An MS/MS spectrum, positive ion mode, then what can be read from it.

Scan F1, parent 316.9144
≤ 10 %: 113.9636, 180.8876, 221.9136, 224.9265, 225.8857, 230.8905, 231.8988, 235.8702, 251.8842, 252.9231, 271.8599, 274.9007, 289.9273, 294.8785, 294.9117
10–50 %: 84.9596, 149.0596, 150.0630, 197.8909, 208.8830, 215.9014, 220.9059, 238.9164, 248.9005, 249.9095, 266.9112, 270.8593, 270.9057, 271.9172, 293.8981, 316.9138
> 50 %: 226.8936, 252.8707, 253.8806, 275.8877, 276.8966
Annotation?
Likely inorganic or metal-containing ion. Observed at 740 s.

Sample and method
MS platform: Q Exactive
Method: C18 positive ESI Q Exactive Plus
Run type: pooled QC
Study: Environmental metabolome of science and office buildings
